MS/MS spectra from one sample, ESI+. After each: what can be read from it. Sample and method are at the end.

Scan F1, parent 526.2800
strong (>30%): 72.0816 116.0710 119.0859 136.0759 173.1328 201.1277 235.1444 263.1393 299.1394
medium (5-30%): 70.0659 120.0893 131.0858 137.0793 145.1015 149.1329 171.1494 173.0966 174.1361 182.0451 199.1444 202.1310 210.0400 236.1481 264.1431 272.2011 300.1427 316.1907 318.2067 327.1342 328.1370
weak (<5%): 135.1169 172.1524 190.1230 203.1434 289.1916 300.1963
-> By mass alone: 173.1328 C13H17+, 145.1015 C11H13+, 131.0858 C10H11+, 119.0859 C9H11+, 116.0710 C5H10NO2+, 72.0816 C4H10N+, 70.0659 C4H8N+. Retention 34.5 min.

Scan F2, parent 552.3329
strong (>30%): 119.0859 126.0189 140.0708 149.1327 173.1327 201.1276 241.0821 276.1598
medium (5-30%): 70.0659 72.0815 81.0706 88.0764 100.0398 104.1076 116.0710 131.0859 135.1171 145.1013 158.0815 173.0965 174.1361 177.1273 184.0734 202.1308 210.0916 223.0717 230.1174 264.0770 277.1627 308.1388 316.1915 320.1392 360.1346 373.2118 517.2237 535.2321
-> By mass alone: 173.1327 C13H17+, 145.1013 C11H13+, 131.0859 C10H11+, 126.0189 C5H4NO3+, 119.0859 C9H11+, 116.0710 C5H10NO2+, 104.1076 C5H14NO+, 100.0398 C4H6NO2+, 88.0764 C4H10NO+, 81.0706 C6H9+, 72.0815 C4H10N+, 70.0659 C4H8N+. Retention 34.4 min.

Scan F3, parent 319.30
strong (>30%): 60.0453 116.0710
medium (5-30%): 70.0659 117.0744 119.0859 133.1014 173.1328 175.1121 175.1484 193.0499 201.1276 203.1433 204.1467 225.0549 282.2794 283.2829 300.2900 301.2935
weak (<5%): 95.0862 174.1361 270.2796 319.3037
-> By mass alone: 133.1014 C10H13+, 119.0859 C9H11+, 116.0710 C5H10NO2+, 70.0659 C4H8N+, 60.0453 C2H6NO+. Possible markers: 70.0659 (proline immonium). Retention 34.5 min.

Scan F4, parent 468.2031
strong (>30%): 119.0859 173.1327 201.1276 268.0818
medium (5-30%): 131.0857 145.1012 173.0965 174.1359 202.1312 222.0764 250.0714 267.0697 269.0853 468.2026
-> By mass alone: 173.1327 C13H17+, 145.1012 C11H13+, 131.0857 C10H11+, 119.0859 C9H11+. Retention 34.4 min.

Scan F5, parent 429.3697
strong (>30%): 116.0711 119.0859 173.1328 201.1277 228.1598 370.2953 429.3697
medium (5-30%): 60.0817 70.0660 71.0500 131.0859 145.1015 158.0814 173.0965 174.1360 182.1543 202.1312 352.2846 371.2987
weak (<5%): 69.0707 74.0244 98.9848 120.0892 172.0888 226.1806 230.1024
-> By mass alone: 173.1328 C13H17+, 145.1015 C11H13+, 131.0859 C10H11+, 119.0859 C9H11+, 116.0711 C5H10NO2+, 74.0244 C2H4NO2+, 71.0500 C4H7O+, 70.0660 C4H8N+, 69.0707 C5H9+, 60.0817 C3H10N+. Possible markers: 70.0660 (proline immonium). Retention 34.5 min.

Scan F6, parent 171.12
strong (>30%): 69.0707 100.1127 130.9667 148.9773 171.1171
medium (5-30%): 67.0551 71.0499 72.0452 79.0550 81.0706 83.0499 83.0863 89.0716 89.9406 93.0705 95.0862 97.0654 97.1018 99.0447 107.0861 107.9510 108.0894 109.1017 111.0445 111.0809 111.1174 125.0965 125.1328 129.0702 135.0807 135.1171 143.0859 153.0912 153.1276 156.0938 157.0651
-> By mass alone: 125.1328 C9H17+, 111.1174 C8H15+, 109.1017 C8H13+, 97.1018 C7H13+, 95.0862 C7H11+, 83.0863 C6H11+, 81.0706 C6H9+, 69.0707 C5H9+, 67.0551 C5H7+. Retention 34.4 min.

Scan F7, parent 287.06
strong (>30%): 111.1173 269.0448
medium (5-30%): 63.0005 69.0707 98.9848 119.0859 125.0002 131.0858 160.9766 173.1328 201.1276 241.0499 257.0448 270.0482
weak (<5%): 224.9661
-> By mass alone: 131.0858 C10H11+, 119.0859 C9H11+, 69.0707 C5H9+. Retention 34.5 min.

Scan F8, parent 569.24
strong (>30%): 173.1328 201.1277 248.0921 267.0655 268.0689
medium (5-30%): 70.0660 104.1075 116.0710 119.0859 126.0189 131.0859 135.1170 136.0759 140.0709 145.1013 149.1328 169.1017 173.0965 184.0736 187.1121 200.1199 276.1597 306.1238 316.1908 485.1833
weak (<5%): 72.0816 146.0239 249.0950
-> By mass alone: 173.1328 C13H17+, 169.1017 C13H13+, 145.1013 C11H13+, 131.0859 C10H11+, 126.0189 C5H4NO3+, 119.0859 C9H11+, 116.0710 C5H10NO2+, 104.1075 C5H14NO+, 70.0660 C4H8N+. Retention 34.4 min.

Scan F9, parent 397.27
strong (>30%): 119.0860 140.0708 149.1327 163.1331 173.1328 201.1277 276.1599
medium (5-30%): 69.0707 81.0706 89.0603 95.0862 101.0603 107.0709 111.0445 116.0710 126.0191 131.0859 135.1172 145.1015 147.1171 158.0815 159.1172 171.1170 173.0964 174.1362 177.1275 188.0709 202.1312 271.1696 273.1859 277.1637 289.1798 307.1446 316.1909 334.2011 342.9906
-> By mass alone: 173.1328 C13H17+, 171.1170 C13H15+, 163.1331 C8H19O3+, 159.1172 C12H15+, 147.1171 C11H15+, 145.1015 C11H13+, 131.0859 C10H11+, 126.0191 C5H4NO3+, 119.0860 C9H11+, 116.0710 C5H10NO2+, 111.0445 C6H7O2+, 107.0709 C4H11O3+, 101.0603 C5H9O2+, 95.0862 C7H11+, 89.0603 C4H9O2+, 81.0706 C6H9+, 69.0707 C5H9+. Retention 34.4 min.

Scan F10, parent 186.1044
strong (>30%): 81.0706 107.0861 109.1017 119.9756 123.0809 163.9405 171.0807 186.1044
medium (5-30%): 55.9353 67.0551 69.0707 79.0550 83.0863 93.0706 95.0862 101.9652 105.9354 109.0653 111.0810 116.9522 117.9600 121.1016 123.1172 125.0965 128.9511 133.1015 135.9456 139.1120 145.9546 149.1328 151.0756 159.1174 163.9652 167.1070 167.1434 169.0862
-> By mass alone: 133.1015 C10H13+, 123.1172 C9H15+, 121.1016 C9H13+, 109.1017 C8H13+, 107.0861 C8H11+, 95.0862 C7H11+, 93.0706 C7H9+, 83.0863 C6H11+, 81.0706 C6H9+, 79.0550 C6H7+, 69.0707 C5H9+, 67.0551 C5H7+. Retention 34.4 min.

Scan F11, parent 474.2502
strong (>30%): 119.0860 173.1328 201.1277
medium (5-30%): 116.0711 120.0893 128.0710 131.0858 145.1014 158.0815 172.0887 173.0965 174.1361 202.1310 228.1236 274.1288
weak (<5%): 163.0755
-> By mass alone: 173.1328 C13H17+, 145.1014 C11H13+, 131.0858 C10H11+, 128.0710 C6H10NO2+, 119.0860 C9H11+, 116.0711 C5H10NO2+. Retention 34.4 min.

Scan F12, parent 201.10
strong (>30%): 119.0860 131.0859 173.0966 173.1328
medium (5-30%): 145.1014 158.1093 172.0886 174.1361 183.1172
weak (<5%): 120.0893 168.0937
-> By mass alone: 131.0859 C10H11+, 119.0860 C9H11+. Retention 34.4 min.

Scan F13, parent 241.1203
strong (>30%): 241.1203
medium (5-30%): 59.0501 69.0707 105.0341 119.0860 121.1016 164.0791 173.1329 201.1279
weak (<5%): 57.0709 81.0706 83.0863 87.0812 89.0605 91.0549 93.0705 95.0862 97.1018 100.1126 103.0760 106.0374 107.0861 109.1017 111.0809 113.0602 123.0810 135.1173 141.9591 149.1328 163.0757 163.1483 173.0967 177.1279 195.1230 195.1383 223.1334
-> By mass alone: 173.1329 C13H17+, 123.0810 C8H11O+, 121.1016 C9H13+, 119.0860 C9H11+, 113.0602 C6H9O2+, 111.0809 C7H11O+, 109.1017 C8H13+, 107.0861 C8H11+, 103.0760 C5H11O2+, 100.1126 C6H14N+, 97.1018 C7H13+, 95.0862 C7H11+, 93.0705 C7H9+, 91.0549 C7H7+, 89.0605 C4H9O2+, 87.0812 C5H11O+, 83.0863 C6H11+, 81.0706 C6H9+, 69.0707 C5H9+, 59.0501 C3H7O+. Possible markers: 89.0605 (polyethylene glycol unit). Retention 34.5 min.

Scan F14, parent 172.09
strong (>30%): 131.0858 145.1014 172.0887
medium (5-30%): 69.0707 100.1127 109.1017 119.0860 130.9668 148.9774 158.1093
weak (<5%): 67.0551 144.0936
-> By mass alone: 131.0858 C10H11+, 119.0860 C9H11+, 109.1017 C8H13+, 69.0707 C5H9+. Retention 34.5 min.

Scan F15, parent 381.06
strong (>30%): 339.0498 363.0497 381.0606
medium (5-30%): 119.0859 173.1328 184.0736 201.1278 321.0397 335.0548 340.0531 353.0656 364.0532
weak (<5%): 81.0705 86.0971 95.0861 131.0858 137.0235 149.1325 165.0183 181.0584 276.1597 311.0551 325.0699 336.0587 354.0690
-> By mass alone: 173.1328 C13H17+, 119.0859 C9H11+, 95.0861 C7H11+, 86.0971 C5H12N+, 81.0705 C6H9+. Retention 34.5 min.

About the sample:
Species: Aspergillus aculeatus
Acquired on: Q Exactive
Study design: Fungal artificial chromosome mass spectrometry (FAC-MS) study in which Aspergillus species extracts are used to detect metabolites from heterologously expressed biosynthetic gene clusters. Runs cover A. aculeatus, A. terreus and A. wentii, four each.
Dataset: FAC-MS A terreus
